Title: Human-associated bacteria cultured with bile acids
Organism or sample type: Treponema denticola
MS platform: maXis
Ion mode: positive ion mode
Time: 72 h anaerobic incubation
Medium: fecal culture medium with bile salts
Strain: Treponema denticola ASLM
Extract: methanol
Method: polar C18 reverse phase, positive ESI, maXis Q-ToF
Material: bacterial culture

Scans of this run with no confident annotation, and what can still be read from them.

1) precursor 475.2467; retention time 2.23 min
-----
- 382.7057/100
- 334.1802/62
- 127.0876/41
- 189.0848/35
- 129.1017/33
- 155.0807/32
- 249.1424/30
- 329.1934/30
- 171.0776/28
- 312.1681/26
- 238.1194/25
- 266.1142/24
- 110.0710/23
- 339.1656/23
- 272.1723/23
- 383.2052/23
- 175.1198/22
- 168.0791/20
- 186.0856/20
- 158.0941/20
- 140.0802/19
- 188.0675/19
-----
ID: Fragments with one fitting formula: 127.0876 C6H11N2O+, 110.0710 C5H8N3+. Commonly read as 110.0710 (histidine immonium), though other structures fit.

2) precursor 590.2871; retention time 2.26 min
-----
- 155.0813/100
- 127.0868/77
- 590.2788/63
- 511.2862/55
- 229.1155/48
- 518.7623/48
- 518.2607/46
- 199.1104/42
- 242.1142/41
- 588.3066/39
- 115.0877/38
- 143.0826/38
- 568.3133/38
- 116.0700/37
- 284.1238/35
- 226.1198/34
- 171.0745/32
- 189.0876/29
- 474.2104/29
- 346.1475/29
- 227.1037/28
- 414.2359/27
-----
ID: Fragments with one fitting formula: 116.0700 C5H10NO2+.

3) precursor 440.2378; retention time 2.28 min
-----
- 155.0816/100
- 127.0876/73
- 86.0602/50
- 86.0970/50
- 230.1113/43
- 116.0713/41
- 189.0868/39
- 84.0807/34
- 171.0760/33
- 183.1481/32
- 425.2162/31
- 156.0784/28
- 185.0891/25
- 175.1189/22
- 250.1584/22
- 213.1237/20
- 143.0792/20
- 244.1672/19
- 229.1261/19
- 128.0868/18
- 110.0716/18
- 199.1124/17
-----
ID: Fragments with one fitting formula: 171.0760 C7H11N2O3+, 127.0876 C6H11N2O+, 116.0713 C5H10NO2+, 86.0970 C5H12N+, 86.0602 C4H8NO+, 84.0807 C5H10N+. Commonly read as 86.0970 (leucine or isoleucine immonium), 84.0807 (lysine or pipecolate immonium), though other structures fit.

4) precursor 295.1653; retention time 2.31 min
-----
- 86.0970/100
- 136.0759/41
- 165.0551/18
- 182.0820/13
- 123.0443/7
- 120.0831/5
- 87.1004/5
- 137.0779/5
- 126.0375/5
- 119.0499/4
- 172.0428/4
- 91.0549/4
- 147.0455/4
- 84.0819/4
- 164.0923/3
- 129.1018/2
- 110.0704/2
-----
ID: Tentatively H-Leu-Tyr-OH, CC(C)CC(N)C(=O)NC(Cc1ccc(O)cc1)C(=O)O or a related isomer (C15H22N2O4, [M+H]+). (p = 0.57).
Peak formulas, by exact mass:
  86.0970: C5H12N+
  119.0499: C8H7O+
  123.0443: C7H7O2+
  136.0759: C8H10NO+
  165.0551: C9H9O3+
  182.0820: C9H12NO3+
Ranked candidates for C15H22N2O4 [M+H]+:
  H-Leu-Tyr-OH, CC(C)CC(N)C(=O)NC(Cc1ccc(O)cc1)C(=O)O (0.57)
  Ile-Tyr, CCC(C)C(N)C(=O)NC(Cc1ccc(O)cc1)C(=O)O (0.09)
  other (0.34)

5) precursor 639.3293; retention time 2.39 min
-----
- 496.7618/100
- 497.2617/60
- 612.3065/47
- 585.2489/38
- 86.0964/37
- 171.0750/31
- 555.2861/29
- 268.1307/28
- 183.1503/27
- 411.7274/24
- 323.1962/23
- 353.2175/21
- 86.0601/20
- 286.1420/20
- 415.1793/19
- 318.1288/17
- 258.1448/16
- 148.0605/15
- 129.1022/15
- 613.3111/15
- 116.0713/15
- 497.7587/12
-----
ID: Fragments with one fitting formula: 116.0713 C5H10NO2+, 86.0964 C5H12N+, 86.0601 C4H8NO+. Commonly read as 86.0964 (leucine or isoleucine immonium), though other structures fit.

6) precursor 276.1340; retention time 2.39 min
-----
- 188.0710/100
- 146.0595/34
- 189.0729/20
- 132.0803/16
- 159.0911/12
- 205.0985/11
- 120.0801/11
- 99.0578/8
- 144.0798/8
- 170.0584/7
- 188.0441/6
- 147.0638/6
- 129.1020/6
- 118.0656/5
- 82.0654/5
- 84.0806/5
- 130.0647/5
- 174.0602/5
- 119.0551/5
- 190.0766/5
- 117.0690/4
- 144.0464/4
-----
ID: Tentatively Alanyl-tryptophan, CC(N)C(=O)NC(Cc1c[nH]c2ccccc12)C(=O)O or a related isomer (C14H17N3O3, [M+H]+). (p = 0.67).
Peak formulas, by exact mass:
  82.0654: C5H8N+
  84.0806: C5H10N+
  117.0690: C9H9+
  118.0656: C8H8N+
  120.0801: C8H10N+
  129.1020: C6H13N2O+
  130.0647: C9H8N+
  132.0803: C9H10N+
  146.0595: C9H8NO+
  159.0911: C10H11N2+
  188.0710: C11H10NO2+ (loss of C3H8N2O)
  205.0985: C11H13N2O2+ (loss of C3H5NO)
Ranked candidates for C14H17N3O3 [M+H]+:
  Alanyl-tryptophan, CC(N)C(=O)NC(Cc1c[nH]c2ccccc12)C(=O)O (0.67)
  other (0.33)

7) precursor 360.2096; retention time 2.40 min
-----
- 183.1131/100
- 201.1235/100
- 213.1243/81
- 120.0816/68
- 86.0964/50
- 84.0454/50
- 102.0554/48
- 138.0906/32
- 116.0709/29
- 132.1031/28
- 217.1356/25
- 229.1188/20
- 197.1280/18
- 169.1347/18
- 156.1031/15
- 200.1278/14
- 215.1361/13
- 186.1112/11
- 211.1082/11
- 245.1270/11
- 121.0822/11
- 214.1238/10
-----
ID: Fragments with one fitting formula: 169.1347 C9H17N2O+, 120.0816 C8H10N+, 116.0709 C5H10NO2+, 102.0554 C4H8NO2+, 86.0964 C5H12N+, 84.0454 C4H6NO+. Commonly read as 120.0816 (phenylalanine immonium), 86.0964 (leucine or isoleucine immonium), 84.0454 (glutamate or glutamine fragment), though other structures fit.

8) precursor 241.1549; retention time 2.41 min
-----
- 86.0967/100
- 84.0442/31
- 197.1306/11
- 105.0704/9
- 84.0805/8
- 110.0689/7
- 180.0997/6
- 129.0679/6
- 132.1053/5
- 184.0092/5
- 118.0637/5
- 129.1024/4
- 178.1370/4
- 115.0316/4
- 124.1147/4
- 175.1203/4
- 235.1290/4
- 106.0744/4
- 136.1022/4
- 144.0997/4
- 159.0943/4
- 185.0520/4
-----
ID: Tentative composition C12H21N2O3+. (p = 0.89).
Peak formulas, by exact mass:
  84.0442: C4H6NO+
  84.0805: C5H10N+
  86.0967: C5H12N+
  105.0704: C8H9+
  129.1024: C6H13N2O+

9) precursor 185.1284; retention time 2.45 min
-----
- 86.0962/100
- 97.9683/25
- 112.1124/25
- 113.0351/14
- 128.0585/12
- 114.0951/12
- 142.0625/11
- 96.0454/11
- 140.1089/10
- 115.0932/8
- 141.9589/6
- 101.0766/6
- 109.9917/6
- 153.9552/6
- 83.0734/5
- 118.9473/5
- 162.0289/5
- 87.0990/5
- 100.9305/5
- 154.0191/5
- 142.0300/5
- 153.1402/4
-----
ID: Tentative composition C9H17N2O2+. Class: Carboxylic acids and derivatives. (p = 0.88).
Peak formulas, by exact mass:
  86.0962: C5H12N+ (loss of C4H5NO2)
  96.0454: C5H6NO+ (loss of C4H11NO)
  112.1124: C7H14N+ (loss of C2H3NO2)
  113.0351: C4H5N2O2+ (loss of C5H12)
Ranked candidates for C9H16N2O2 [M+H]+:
  3-methyl-6-(2-methylpropyl)piperazine-2,5-dione, CC(C)CC1NC(=O)C(C)NC1=O (0.08)
  3-[(2S)-Butan-2-yl]-6-methylpiperazine-2,5-dione, CCC(C)C1NC(=O)C(C)NC1=O (0.06)
  other (0.86)

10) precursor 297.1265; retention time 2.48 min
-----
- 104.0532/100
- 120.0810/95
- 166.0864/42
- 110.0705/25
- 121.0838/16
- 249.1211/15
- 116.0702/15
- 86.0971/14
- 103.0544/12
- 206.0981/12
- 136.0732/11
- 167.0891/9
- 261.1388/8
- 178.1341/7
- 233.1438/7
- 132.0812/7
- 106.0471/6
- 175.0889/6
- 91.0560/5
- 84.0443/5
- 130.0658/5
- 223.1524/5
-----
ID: [M+H]+ of C14H20N2O3S; probably H-Met-Phe-OH, CSCCC(N)C(=O)NC(Cc1ccccc1)C(=O)O or a near isomer. (p = 0.81).
Peak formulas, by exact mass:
  84.0443: C4H6NO+
  86.0971: C5H12N+
  103.0544: C8H7+
  104.0532: C4H10NS+
  116.0702: C5H10NO2+
  120.0810: C8H10N+
  130.0658: C9H8N+
  132.0812: C9H10N+
  166.0864: C9H12NO2+
Ranked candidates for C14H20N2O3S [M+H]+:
  H-Met-Phe-OH, CSCCC(N)C(=O)NC(Cc1ccccc1)C(=O)O (0.47)
  other (0.53)

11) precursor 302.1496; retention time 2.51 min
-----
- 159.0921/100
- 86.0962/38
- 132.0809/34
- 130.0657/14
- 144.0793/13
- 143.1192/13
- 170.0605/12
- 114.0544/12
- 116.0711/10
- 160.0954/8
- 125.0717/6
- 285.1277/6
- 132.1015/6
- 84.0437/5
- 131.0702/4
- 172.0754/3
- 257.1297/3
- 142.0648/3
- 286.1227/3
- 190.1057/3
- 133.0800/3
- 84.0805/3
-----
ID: [M+H]+ of C16H19N3O3; probably trp-pro, NC(Cc1c[nH]c2ccccc12)C(=O)N1CCCC1C(=O)O or a near isomer. (p = 0.77).
Peak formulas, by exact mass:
  84.0437: C4H6NO+
  86.0962: C5H12N+
  114.0544: C5H8NO2+
  116.0711: C5H10NO2+
  125.0717: C6H9N2O+
  130.0657: C9H8N+
  132.0809: C9H10N+
  132.1015: C6H14NO2+
  159.0921: C10H11N2+
  170.0605: C11H8NO+
Ranked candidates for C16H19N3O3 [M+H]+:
  trp-pro, NC(Cc1c[nH]c2ccccc12)C(=O)N1CCCC1C(=O)O (0.77)
  other (0.23)

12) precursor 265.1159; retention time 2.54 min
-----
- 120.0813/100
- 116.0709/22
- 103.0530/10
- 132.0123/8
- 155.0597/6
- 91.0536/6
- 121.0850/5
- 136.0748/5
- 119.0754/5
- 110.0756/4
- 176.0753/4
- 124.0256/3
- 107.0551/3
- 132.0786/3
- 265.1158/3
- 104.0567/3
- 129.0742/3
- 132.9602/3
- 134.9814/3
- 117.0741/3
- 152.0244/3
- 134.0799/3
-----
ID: Ion C11H18N2NaO4+, likely [M+Na]+ of C11H18N2O4; structure open. Another ion of the same compound would help confirm this. (p = 0.75).
Peak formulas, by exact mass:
  91.0536: C7H7+
  116.0709: C5H10NO2+
  120.0813: C8H10N+
  155.0597: C10H7N2+
  265.1158: C11H18N2NaO4+ (precursor)

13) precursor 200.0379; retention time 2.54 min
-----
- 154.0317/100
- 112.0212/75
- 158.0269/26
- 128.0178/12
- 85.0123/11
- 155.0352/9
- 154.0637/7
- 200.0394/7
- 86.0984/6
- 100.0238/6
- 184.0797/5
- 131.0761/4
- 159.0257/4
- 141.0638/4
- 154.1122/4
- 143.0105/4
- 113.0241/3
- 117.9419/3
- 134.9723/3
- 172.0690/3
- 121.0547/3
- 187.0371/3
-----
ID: Ion C8H10NO3S+, likely [M+H]+ of C8H9NO3S; structure open. A better scan would help confirm this. (p = 0.90).
Peak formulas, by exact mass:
  112.0212: C5H6NS+ (loss of C3H4O3)
  154.0317: C7H8NOS+ (loss of CH2O2)
  158.0269: C6H8NO2S+ (loss of C2H2O)
  200.0394: C8H10NO3S+ (precursor)

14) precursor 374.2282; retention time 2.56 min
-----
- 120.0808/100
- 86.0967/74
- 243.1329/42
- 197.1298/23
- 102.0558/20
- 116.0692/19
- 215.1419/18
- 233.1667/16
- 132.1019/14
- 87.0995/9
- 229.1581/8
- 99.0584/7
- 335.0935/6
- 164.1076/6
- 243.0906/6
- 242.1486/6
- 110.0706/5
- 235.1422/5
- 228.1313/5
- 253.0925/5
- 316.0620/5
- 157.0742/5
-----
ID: Ion C17H32N3O6+, likely [M+H]+ of C17H31N3O6; structure open. (p = 0.78).
Peak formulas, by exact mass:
  86.0967: C5H12N+
  102.0558: C4H8NO2+
  110.0706: C5H8N3+
  120.0808: C8H10N+
  132.1019: C6H14NO2+
  164.1076: C10H14NO+
  197.1298: C10H17N2O2+
  229.1581: C16H21O+
  243.1329: C11H19N2O4+
Ranked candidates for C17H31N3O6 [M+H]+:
  Leu-Glu-Leu, CC(C)CC(N)C(=O)NC(CCC(=O)O)C(=O)NC(CC(C)C)C(=O)O (0.09)
  Leu-Glu-Ile, CCC(C)C(NC(=O)C(CCC(=O)O)NC(=O)C(N)CC(C)C)C(=O)O (0.08)
  Glu-Ile-Leu, CCC(C)C(NC(=O)C(N)CCC(=O)O)C(=O)NC(CC(C)C)C(=O)O (0.07)
  Ile-Glu-Ile, CCC(C)C(N)C(=O)NC(CCC(=O)O)C(=O)NC(C(=O)O)C(C)CC (0.06)
  other (0.70)

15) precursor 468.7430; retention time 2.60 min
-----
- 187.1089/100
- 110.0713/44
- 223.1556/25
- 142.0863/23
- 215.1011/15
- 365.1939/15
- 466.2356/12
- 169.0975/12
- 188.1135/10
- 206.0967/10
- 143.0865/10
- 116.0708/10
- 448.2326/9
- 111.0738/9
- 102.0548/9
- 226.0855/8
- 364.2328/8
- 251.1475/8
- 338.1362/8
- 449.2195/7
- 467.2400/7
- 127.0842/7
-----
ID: Fragments with one fitting formula: 143.0865 C11H11+, 116.0708 C5H10NO2+, 102.0548 C4H8NO2+.
